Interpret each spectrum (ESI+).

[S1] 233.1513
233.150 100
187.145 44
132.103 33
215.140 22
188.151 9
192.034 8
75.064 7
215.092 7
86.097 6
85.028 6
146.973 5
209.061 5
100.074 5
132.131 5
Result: Best ion formula, uncertain: C10H21N2O4+. Likely class: Carboxylic acids and derivatives. Observed at 0.7 min.
Annotated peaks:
233.150 precursor
215.140 C10H19N2O3+ (H2O lost)
187.145 C9H19N2O2+ (CH2O2 lost)
132.103 C6H14NO2+
86.097 C5H12N+
85.028 C4H5O2+

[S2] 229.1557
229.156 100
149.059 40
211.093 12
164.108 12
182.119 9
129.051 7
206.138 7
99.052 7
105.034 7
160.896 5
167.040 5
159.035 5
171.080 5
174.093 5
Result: Ion formula C11H21N2O3+; adduct and structure open. This scan alone may not settle the call. Observed at 0.7 min.

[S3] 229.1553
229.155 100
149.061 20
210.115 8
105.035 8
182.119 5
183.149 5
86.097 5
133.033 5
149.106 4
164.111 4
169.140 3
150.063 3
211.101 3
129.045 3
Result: Ion formula C11H21N2O3+; adduct and structure open. This scan alone may not settle the call. Observed at 0.7 min.

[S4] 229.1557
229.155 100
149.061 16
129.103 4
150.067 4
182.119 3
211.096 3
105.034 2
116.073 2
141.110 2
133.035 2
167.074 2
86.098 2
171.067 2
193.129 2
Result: Ion formula C11H21N2O3+; adduct and structure open. This scan alone may not settle the call. Observed at 0.7 min.

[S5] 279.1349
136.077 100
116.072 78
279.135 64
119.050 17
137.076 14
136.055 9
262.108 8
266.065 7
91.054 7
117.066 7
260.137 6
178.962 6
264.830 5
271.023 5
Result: [M+H]+ of C14H18N2O4; probably tyrosyl-proline, NC(Cc1ccc(O)cc1)C(=O)N1CCCC1C(=O)O or a near isomer. Likely class: Carboxylic acids and derivatives. Observed at 0.7 min.
Annotated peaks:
279.135 precursor
262.108 C14H16NO4+ (NH3 lost)
136.077 C8H10NO+
119.050 C8H7O+
117.066 C4H9N2O2+
116.072 C5H10NO2+
91.054 C7H7+
Possible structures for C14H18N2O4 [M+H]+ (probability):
0.86 tyrosyl-proline, NC(Cc1ccc(O)cc1)C(=O)N1CCCC1C(=O)O
0.14 none of these

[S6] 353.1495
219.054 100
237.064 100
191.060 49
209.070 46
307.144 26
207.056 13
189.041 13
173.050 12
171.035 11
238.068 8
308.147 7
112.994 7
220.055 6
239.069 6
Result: Likely formula C20H20N2O4 ([M+H]+, ion C20H21N2O4+). This scan alone may not settle the call. Observed at 0.7 min.
Annotated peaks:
307.144 C19H19N2O2+ (CH2O2 lost)
219.054 C11H9NO4+•
209.070 C10H11NO4+•
207.056 C13H7N2O+
191.060 C10H9NO3+•
Possible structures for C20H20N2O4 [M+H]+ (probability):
0.11 CCOC(=O)CC1CC(C(=O)OCC)=C(c2ccccc2)C1(C#N)C#N
0.89 none of these

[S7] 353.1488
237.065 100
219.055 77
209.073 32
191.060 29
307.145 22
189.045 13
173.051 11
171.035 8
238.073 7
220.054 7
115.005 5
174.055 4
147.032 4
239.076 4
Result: Likely formula C20H20N2O4 ([M+H]+, ion C20H21N2O4+). This scan alone may not settle the call. Observed at 0.7 min.
Annotated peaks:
307.145 C19H19N2O2+ (CH2O2 lost)
209.073 C13H9N2O+
191.060 C13H7N2+
Possible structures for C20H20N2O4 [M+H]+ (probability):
0.11 CCOC(=O)CC1CC(C(=O)OCC)=C(c2ccccc2)C1(C#N)C#N
0.89 none of these

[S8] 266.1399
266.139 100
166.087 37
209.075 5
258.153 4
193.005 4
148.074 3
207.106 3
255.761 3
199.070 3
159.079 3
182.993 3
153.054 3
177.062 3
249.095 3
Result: Best ion formula, uncertain: C14H20NO4+. Observed at 0.8 min.
Annotated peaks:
266.139 precursor
166.087 C9H12NO2+
153.054 C8H9O3+

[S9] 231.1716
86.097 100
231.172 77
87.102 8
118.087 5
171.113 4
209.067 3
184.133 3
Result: Likely formula C11H22N2O3 ([M+H]+, ion C11H23N2O3+). Likely class: Carboxylic acids and derivatives. This scan alone may not settle the call. Observed at 0.8 min.
Annotated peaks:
231.172 precursor
118.087 C5H12NO2+
86.097 C5H12N+
Possible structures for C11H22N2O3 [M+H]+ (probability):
0.30 CCCCNCC(=O)NC(C(=O)O)C(C)C
0.11 Leucylvaline, CC(C)CC(N)C(=O)NC(C(=O)O)C(C)C
0.06 H-Ile-Val-OH, CCC(C)C(N)C(=O)NC(C(=O)O)C(C)C
0.04 Valylleucine, CC(C)CC(NC(=O)C(N)C(C)C)C(=O)O
0.49 none of these

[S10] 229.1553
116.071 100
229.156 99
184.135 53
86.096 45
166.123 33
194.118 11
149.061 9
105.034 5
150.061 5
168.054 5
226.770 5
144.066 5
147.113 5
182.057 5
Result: Likely formula C11H20N2O3 ([M+H]+, ion C11H21N2O3+). Observed at 0.8 min.
Annotated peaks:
229.156 precursor
194.118 C11H16NO2+ (H2O + NH3 lost)
184.135 C10H18NO2+ (CH3NO lost)
166.123 C10H16NO+ (CH5NO2 lost)
147.113 C6H15N2O2+ (C5H6O lost)
144.066 C6H10NO3+ (C5H11N lost)
116.071 C5H10NO2+
105.034 C7H5O+
86.096 C5H12N+
Possible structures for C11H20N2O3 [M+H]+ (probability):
0.14 H-Ile-Pro-OH, CCC(C)C(N)C(=O)N1CCCC1C(=O)O
0.86 none of these

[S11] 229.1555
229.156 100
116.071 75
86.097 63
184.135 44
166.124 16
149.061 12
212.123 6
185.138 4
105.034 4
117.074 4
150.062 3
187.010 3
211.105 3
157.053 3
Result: Likely formula C11H20N2O3 ([M+H]+, ion C11H21N2O3+). Likely class: Carboxylic acids and derivatives. Observed at 0.8 min.
Annotated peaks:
229.156 precursor
184.135 C10H18NO2+ (CH3NO lost)
166.124 C10H16NO+ (CH5NO2 lost)
116.071 C5H10NO2+
105.034 C7H5O+
86.097 C5H12N+
Possible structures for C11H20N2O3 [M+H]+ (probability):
0.07 H-Ile-Pro-OH, CCC(C)C(N)C(=O)N1CCCC1C(=O)O
0.06 Leucylproline, CC(C)CC(N)C(=O)N1CCCC1C(=O)O
0.87 none of these

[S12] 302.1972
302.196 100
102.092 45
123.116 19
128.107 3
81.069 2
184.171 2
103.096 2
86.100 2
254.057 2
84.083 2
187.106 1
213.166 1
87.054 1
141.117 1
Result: Best ion formula, uncertain: C15H28NO5+. This scan alone may not settle the call. Observed at 0.8 min.
Annotated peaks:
302.196 precursor
184.171 C11H22NO+
128.107 C7H14NO+
102.092 C5H12NO+
Possible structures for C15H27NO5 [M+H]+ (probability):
0.09 CCON1C(C)(C)CC(OC(=O)CCC(=O)O)CC1(C)C
0.05 CC1(C)CC(OC(=O)CCC(=O)O)CC(C)(C)N1CCO
0.86 none of these

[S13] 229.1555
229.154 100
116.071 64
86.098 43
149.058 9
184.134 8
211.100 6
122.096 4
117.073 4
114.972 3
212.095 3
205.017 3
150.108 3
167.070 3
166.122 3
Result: Likely formula C11H20N2O3 ([M+H]+, ion C11H21N2O3+). Likely class: Carboxylic acids and derivatives. This scan alone may not settle the call. Observed at 0.9 min.
Annotated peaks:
229.154 precursor
184.134 C10H18NO2+ (CH3NO lost)
166.122 C10H16NO+ (CH5NO2 lost)
116.071 C5H10NO2+
86.098 C5H12N+
Possible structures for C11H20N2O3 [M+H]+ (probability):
0.19 H-Ile-Pro-OH, CCC(C)C(N)C(=O)N1CCCC1C(=O)O
0.04 Leucylproline, CC(C)CC(N)C(=O)N1CCCC1C(=O)O
0.77 none of these

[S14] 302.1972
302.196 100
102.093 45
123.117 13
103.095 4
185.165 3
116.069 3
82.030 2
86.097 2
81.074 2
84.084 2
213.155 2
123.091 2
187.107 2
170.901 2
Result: Best ion formula, uncertain: C15H28NO5+. This scan alone may not settle the call. Observed at 0.9 min.
Annotated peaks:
302.196 precursor
123.117 C9H15+
102.093 C5H12NO+
86.097 C5H12N+
Possible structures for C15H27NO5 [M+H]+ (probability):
0.10 CC1(C)CC(OC(=O)CCC(=O)O)CC(C)(C)N1CCO
0.09 CCON1C(C)(C)CC(OC(=O)CCC(=O)O)CC1(C)C
0.03 CC(CC=O)CN(C(=O)OC(C)(C)C)C(=O)OC(C)(C)C
0.78 none of these

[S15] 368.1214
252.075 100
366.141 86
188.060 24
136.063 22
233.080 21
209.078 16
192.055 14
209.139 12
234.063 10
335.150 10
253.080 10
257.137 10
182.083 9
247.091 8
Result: Likely formula C14H17N5O7 ([M+H]+, ion C14H18N5O7+). Observed at 0.9 min.
Annotated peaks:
252.075 C9H10N5O4+
233.080 C8H13N2O6+
209.078 C6H13N2O6+
188.060 C10H8N2O2+•
182.083 C9H12NO3+
136.063 C5H6N5+
Possible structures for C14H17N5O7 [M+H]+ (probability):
0.23 O=C(O)CC(Nc1ncnc2c1ncn2C1CC(O)C(CO)O1)C(=O)O (in silico)
0.77 none of these

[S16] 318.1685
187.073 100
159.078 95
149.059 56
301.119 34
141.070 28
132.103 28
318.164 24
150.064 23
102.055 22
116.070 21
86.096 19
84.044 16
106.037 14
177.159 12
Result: Best ion formula, uncertain: C13H24N3O6+. The call may need more than this one scan. Observed at 0.9 min.
Annotated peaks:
318.164 precursor
187.073 C7H11N2O4+
159.078 C6H11N2O3+
141.070 C11H9+
132.103 C6H14NO2+
116.070 C5H10NO2+
102.055 C4H8NO2+
84.044 C4H6NO+

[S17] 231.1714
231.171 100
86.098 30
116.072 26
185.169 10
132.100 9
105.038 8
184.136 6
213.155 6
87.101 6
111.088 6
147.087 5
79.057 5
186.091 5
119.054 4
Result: Likely formula C11H22N2O3 ([M+H]+, ion C11H23N2O3+). Observed at 0.9 min.

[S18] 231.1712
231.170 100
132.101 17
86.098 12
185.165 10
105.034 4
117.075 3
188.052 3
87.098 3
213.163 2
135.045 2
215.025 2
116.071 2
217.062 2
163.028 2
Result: Likely formula C11H22N2O3 ([M+H]+, ion C11H23N2O3+). Observed at 0.9 min.

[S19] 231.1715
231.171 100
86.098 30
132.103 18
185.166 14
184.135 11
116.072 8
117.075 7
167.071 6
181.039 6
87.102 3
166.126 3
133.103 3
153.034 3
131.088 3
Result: Likely formula C11H22N2O3 ([M+H]+, ion C11H23N2O3+). Likely class: Carboxylic acids and derivatives. Observed at 0.9 min.
Annotated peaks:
231.171 precursor
185.166 C10H21N2O+ (CH2O2 lost)
184.135 C10H18NO2+ (CH5NO lost)
132.103 C6H14NO2+ (C5H9NO lost)
116.072 C5H10NO2+
86.098 C5H12N+
Possible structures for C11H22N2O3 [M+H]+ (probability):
0.09 2-(5-aminopentanoylamino)-4-methylpentanoic acid, CC(C)CC(NC(=O)CCCCN)C(=O)O
0.07 Valylleucine, CC(C)CC(NC(=O)C(N)C(C)C)C(=O)O
0.84 none of these

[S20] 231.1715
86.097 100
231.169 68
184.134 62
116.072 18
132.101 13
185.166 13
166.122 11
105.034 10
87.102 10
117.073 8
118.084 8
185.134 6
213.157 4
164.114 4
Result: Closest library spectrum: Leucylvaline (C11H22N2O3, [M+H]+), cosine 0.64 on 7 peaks; too weak to name it. Ranked ion formulas (unconfirmed): C11H23N2O3+ 0.70. Top candidate: [M+H]+ of C11H22N2O3. If C11H23N2O3+: assigned ions: 185.166 C10H21N2O+, 184.134 C10H18NO2+, 116.072 C5H10NO2+, 105.034 C7H5O+, 86.097 C5H12N+. Neutral losses: CH2O2 to 185.166. Observed at 0.9 min.

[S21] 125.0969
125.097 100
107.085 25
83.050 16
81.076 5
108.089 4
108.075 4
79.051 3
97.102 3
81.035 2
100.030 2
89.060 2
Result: Likely formula C8H12O ([M+H]+, ion C8H13O+). This scan alone may not settle the call. Observed at 1.0 min.
Annotated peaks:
125.097 precursor
107.085 C8H11+ (H2O lost)
97.102 C7H13+ (CO lost)
83.050 C5H7O+ (C3H6 lost)
Possible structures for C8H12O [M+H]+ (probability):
0.17 3,6-dimethylcyclohex-3-en-1-one, CC1=CCC(C)C(=O)C1
0.16 6-Methyl-3,5-heptadien-2-one, CC(=O)C=CC=C(C)C
0.05 4,6-dimethylcyclohex-3-en-1-one, CC1=CCC(=O)C(C)C1
0.03 3,5,5-trimethyl-2-cyclopenten-1-one, CC1=CC(=O)C(C)(C)C1
0.59 none of these

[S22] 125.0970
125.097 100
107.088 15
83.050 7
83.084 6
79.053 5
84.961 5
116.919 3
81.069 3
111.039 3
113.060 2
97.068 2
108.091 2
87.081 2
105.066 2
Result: Best ion formula, uncertain: C8H13O+. This scan alone may not settle the call. Observed at 1.0 min.

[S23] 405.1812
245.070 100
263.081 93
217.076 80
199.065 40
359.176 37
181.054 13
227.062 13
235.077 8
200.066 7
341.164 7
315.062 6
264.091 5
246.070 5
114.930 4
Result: Best ion formula, uncertain: C24H25N2O4+. This scan alone may not settle the call. Observed at 1.0 min.
Annotated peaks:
359.176 C23H23N2O2+ (CH2O2 lost)
263.081 C16H11N2O2+
245.070 C13H11NO4+•
235.077 C16H11O2+
217.076 C15H9N2+
199.065 C12H9NO2+•

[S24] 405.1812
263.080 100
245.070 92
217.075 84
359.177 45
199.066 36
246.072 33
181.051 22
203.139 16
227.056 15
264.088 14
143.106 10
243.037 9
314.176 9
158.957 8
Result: Best ion formula, uncertain: C24H25N2O4+. This scan alone may not settle the call. Observed at 1.0 min.
Annotated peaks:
359.177 C23H23N2O2+ (CH2O2 lost)
245.070 C13H11NO4+•
217.075 C12H11NO3+•
181.051 C9H9O4+

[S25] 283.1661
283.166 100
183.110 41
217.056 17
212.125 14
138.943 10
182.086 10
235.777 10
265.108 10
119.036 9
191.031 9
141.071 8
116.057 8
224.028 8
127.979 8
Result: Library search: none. Formula: undetermined. Observed at 1.0 min.

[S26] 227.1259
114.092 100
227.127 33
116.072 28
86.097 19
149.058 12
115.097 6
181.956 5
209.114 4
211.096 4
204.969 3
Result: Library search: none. Formula: undetermined. By mass alone: 86.097 C5H12N+. Commonly read as 86.097 (leucine or isoleucine immonium), though other structures fit. Observed at 1.1 min.

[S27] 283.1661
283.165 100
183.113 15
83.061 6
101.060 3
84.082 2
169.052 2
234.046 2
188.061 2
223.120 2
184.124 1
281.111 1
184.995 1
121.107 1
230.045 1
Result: Best ion formula, uncertain: C14H23N2O4+. The call may need more than this one scan. Observed at 1.1 min.
Annotated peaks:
283.165 precursor
223.120 C12H17NO3+•
183.113 C9H15N2O2+
169.052 C11H7NO+•
101.060 C5H9O2+
84.082 C5H10N+
83.061 C4H7N2+

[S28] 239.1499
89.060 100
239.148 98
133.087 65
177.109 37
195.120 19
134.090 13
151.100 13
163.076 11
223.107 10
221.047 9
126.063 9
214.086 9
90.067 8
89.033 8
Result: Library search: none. Formula: undetermined. By mass alone: 133.087 C6H13O3+, 89.060 C4H9O2+. Commonly read as 133.087 (polyethylene glycol unit), 89.060 (polyethylene glycol unit), though other structures fit. Observed at 1.1 min.

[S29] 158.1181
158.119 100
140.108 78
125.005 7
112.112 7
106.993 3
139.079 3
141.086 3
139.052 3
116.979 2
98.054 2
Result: Ion formula C8H16NO2+; adduct and structure open. This scan alone may not settle the call. Observed at 1.1 min.
Annotated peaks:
158.119 precursor
140.108 C8H14NO+ (H2O lost)
112.112 C7H14N+ (CH2O2 lost)

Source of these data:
Acquired on: maXis
Run type: blank
Study: Danone fermentation study
Tags: fecal, fermentation, fermented foods
MassIVE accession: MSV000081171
